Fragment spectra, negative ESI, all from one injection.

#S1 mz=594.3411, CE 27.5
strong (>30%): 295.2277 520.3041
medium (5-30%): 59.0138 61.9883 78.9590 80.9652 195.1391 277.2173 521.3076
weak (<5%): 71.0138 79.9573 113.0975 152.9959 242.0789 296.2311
Tentatively the lipid LPC 18:2;O (C26H50NO8P, [M+CH3COO]-). Estimated probability 0.86.
Peak formulas, by exact mass: 59.0138: C2H3O2- | 78.9590: O3P- | 195.1391: C12H19O2- | 277.2173: C18H29O2- | 295.2277: C18H31O3- | 520.3041: C25H47NO8P-

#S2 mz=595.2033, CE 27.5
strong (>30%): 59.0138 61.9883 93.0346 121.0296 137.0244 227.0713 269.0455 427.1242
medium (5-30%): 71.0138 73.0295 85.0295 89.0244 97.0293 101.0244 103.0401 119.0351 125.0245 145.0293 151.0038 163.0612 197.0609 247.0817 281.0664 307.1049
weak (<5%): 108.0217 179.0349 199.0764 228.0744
Composition C28H35O14-; not identified further. Estimated probability 0.99.
Peak formulas, by exact mass: 59.0138: C2H3O2- | 71.0138: C3H3O2- | 73.0295: C3H5O2- | 85.0295: C4H5O2- | 89.0244: C3H5O3- | 93.0346: C6H5O- | 97.0293: C5H5O2- | 101.0244: C4H5O3- | 103.0401: C4H7O3- | 119.0351: C4H7O4- | 121.0296: C7H5O2- | 125.0245: C6H5O3- | 137.0244: C7H5O3- | 145.0293: C9H5O2- | 163.0612: C6H11O5- | 179.0349: C9H7O4- | 197.0609: C13H9O2- | 199.0764: C13H11O2- | 227.0713: C14H11O3- | 269.0455: C15H9O5- | 281.0664: C13H13O7- | 307.1049: C12H19O9- | 427.1242: C19H23O11-

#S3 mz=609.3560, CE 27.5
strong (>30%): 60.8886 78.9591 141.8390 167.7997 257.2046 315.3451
Best ion formula, uncertain: C33H54O8P-. Much of the strong signal is not assigned to this ion.

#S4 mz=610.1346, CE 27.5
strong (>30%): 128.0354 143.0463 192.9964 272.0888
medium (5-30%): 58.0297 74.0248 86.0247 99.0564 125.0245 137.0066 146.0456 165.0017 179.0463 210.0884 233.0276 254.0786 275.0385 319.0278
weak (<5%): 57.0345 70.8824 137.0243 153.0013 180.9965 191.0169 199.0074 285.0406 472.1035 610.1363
Low-mass fragments fit 143.0463 C5H7N2O3-, 128.0354 C5H6NO3-, 125.0245 C6H5O3-, 99.0564 C4H7N2O-, 86.0247 C3H4NO2-, 74.0248 C2H4NO2-, 58.0297 C2H4NO-. No formula scored well. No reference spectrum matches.

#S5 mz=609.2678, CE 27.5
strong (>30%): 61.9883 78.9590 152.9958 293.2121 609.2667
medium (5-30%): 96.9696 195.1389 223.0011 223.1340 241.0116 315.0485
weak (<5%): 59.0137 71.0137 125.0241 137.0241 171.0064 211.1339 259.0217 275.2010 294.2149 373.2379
Composition C27H46O13P-; not identified further. Class: Glycerophospholipids. Estimated probability 1.00.
Peak formulas, by exact mass: 78.9590: O3P- | 96.9696: H2O4P- | 152.9958: C3H6O5P- | 195.1389: C12H19O2- | 211.1339: C12H19O3- | 223.0011: C6H8O7P- | 223.1340: C13H19O3- | 241.0116: C6H10O8P- | 293.2121: C18H29O3- | 315.0485: C9H16O10P- | 609.2667: C27H46O13P- (precursor)

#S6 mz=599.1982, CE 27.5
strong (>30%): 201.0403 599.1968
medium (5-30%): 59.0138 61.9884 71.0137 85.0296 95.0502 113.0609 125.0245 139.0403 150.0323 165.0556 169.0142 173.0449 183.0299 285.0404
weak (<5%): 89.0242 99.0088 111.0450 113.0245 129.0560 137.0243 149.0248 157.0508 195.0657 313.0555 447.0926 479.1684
Best ion formula, uncertain: C27H35O15-. Estimated probability 0.85.
Peak formulas, by exact mass: 59.0138: C2H3O2- | 71.0137: C3H3O2- | 85.0296: C4H5O2- | 89.0242: C3H5O3- | 95.0502: C6H7O- | 99.0088: C4H3O3- | 111.0450: C6H7O2- | 113.0245: C5H5O3- | 113.0609: C6H9O2- | 125.0245: C6H5O3- | 129.0560: C6H9O3- | 137.0243: C7H5O3- | 139.0403: C7H7O3- | 149.0248: C8H5O3- | 150.0323: C8H6O3-• | 157.0508: C7H9O4- | 165.0556: C9H9O3- | 169.0142: C7H5O5- | 173.0449: C7H9O5- | 183.0299: C8H7O5- | 195.0657: C10H11O4- | 201.0403: C8H9O6- | 285.0404: C15H9O6- | 599.1968: C27H35O15- (precursor)

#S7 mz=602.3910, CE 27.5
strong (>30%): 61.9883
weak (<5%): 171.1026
Formula candidates: C31H56NO10- (score 0.77, explains 61%). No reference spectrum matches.

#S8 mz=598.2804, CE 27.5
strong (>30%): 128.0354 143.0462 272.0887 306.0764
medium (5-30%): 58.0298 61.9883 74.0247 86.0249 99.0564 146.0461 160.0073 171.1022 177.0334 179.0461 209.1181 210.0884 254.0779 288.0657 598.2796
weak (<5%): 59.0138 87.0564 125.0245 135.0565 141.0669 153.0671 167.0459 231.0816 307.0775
Best ion formula, uncertain: C28H44N3O9S-. Class: Carboxylic acids and derivatives. Estimated probability 0.71.
Peak formulas, by exact mass: 58.0298: C2H4NO- | 74.0247: C2H4NO2- | 86.0249: C3H4NO2- | 99.0564: C4H7N2O- | 128.0354: C5H6NO3- | 135.0565: C7H7N2O- | 141.0669: C6H9N2O2- | 143.0462: C5H7N2O3- | 146.0461: C5H8NO4- | 153.0671: C7H9N2O2- | 160.0073: C5H6NO3S- | 167.0459: C7H7N2O3- | 171.1022: C9H15O3- | 179.0461: C8H7N2O3- | 209.1181: C12H17O3- | 210.0884: C9H12N3O3- | 254.0779: C10H12N3O5- | 272.0887: C10H14N3O6- | 288.0657: C10H14N3O5S- | 306.0764: C10H16N3O6S- | 598.2796: C28H44N3O9S- (precursor)

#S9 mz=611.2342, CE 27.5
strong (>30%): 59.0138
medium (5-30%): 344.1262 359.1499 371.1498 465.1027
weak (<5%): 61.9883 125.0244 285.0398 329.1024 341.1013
[M+CH3COO]- of C27H36O12; a weak lead is COc1cc(C2Oc3c(OC)cc(CCCOC4OC(CO)C(O)C(O)C4O)cc3C2CO)cc(OC)c1O or something close to it. Estimated probability 0.50.
Peak formulas, by exact mass: 59.0138: C2H3O2- | 359.1499: C20H23O6- | 371.1498: C21H23O6-

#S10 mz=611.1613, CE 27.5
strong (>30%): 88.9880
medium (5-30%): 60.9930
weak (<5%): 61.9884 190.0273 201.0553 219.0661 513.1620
Best ion formula, uncertain: C27H31O16-. Estimated probability 0.79.
Peak formulas, by exact mass: 60.9930: CHO3- | 88.9880: C2HO4- | 219.0661: C12H11O4-

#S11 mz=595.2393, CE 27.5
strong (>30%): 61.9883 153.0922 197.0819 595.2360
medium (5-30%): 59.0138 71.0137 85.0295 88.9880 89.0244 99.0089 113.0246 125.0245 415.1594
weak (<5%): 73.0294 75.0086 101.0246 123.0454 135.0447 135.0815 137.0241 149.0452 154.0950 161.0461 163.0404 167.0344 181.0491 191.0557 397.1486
Low-mass fragments fit 125.0245 C6H5O3-, 113.0246 C5H5O3-, 99.0089 C4H3O3-, 89.0244 C3H5O3-, 85.0295 C4H5O2-, 71.0137 C3H3O2-, 59.0138 C2H3O2-. No formula scored well. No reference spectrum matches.

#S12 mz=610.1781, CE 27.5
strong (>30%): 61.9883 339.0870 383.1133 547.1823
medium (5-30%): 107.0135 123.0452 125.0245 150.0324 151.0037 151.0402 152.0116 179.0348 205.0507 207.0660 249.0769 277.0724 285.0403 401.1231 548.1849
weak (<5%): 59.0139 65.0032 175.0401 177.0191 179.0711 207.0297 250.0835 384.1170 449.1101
Low-mass fragments fit 125.0245 C6H5O3-, 123.0452 C7H7O2-. No formula scored well. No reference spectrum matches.

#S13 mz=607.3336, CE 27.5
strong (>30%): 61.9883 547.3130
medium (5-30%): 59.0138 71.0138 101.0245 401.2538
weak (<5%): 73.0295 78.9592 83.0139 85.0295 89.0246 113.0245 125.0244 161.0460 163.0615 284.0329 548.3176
Composition C29H51O13-; not identified further. Much of the strong signal is not assigned to this ion.

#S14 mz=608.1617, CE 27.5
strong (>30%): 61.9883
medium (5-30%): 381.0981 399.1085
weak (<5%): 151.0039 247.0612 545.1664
Formula candidates: C27H30NO15- (score 0.88, explains 100%). If C27H30NO15-: main product ions: 399.1085 C21H19O8-, 381.0981 C21H17O7-. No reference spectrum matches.

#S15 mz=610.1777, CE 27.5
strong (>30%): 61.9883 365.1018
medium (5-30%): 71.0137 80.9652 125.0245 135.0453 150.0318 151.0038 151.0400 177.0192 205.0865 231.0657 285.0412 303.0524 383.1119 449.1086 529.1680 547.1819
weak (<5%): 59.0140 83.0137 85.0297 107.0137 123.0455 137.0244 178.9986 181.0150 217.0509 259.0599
Low-mass fragments fit 125.0245 C6H5O3-, 71.0137 C3H3O2-. No formula scored well. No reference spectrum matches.

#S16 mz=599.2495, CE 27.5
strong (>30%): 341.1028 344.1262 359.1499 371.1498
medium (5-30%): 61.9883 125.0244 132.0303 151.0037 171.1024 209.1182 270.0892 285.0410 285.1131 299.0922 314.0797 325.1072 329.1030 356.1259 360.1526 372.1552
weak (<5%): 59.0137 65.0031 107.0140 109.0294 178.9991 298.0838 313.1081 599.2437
Best ion formula, uncertain: C32H39O11-. Estimated probability 0.78.
Peak formulas, by exact mass: 65.0031: C4HO- | 125.0244: C6H5O3- | 171.1024: C9H15O3- | 209.1182: C12H17O3- | 285.0410: C15H9O6- | 285.1131: C17H17O4- | 299.0922: C17H15O5- | 313.1081: C18H17O5- | 329.1030: C18H17O6- | 341.1028: C19H17O6- | 344.1262: C19H20O6-• | 356.1259: C20H20O6-• | 359.1499: C20H23O6- | 371.1498: C21H23O6- | 599.2437: C32H39O11- (precursor)

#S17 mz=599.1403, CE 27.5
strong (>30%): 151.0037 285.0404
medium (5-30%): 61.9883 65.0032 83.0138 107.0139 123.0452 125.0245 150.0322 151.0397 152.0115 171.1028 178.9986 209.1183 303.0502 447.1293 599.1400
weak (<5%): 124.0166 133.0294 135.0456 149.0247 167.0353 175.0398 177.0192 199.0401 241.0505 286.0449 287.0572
Best ion formula, uncertain: C29H27O14-. Estimated probability 0.60.
Peak formulas, by exact mass: 65.0032: C4HO- | 83.0138: C4H3O2- | 123.0452: C7H7O2- | 125.0245: C6H5O3- | 133.0294: C8H5O2- | 151.0397: C8H7O3- | 152.0115: C7H4O4-• | 167.0353: C8H7O4- | 171.1028: C9H15O3- | 209.1183: C12H17O3- | 285.0404: C15H9O6- | 447.1293: C22H23O10- | 599.1400: C29H27O14- (precursor)

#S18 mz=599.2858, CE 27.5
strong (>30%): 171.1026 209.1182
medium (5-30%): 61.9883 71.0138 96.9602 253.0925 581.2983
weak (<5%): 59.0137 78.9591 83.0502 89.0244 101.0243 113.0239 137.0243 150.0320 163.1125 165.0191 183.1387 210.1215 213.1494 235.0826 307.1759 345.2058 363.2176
Low-mass fragments fit 171.1026 C9H15O3-, 71.0138 C3H3O2-. No formula scored well. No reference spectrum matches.

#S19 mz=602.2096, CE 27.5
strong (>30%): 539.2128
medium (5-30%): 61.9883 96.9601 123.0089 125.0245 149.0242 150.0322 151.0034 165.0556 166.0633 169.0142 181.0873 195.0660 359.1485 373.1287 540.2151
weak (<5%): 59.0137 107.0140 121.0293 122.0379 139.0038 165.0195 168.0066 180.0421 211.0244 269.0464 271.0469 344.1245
Low-mass fragments fit 149.0242 C8H5O3-, 125.0245 C6H5O3-. No formula scored well. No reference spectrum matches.

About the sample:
Source given for the study: Saraca dives
Instrument: Q Exactive
Study: Reference metabolome of Saraca dives, several tissues, redundant spectra removed
